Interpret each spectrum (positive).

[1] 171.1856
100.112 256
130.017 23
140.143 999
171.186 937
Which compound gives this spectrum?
Likely formula C10H22N2 ([M+H]+, ion C10H23N2+). Retention time: 37 s.
Fragment ions: 100.112 C6H14N+ | 140.143 C9H18N+ | 171.186 C10H23N2+ precursor

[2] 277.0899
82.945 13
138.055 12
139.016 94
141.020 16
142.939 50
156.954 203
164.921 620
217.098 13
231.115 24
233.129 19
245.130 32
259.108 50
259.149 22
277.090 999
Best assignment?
Best ion formula, uncertain: C9H18NaO8+. This ion alone may not settle the call. Retention time: 47 s.

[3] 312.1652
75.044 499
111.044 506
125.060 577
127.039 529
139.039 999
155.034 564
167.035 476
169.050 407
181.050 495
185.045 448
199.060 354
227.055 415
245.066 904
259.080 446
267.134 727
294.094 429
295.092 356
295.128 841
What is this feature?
Best ion formula, uncertain: C12H26NO8+. This ion alone may not settle the call. Retention time: 92 s.
Fragment ions: 75.044 C3H7O2+ | 111.044 C6H7O2+ | 125.060 C7H9O2+ | 127.039 C6H7O3+ | 139.039 C7H7O3+ | 155.034 C7H7O4+ | 167.035 C8H7O4+ | 169.050 C8H9O4+ | 181.050 C9H9O4+ | 199.060 C9H11O5+

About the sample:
Source given for the study: Ocean Environmental Samples
Acquired on: Q Exactive
Run details: method: Q Exactive
Data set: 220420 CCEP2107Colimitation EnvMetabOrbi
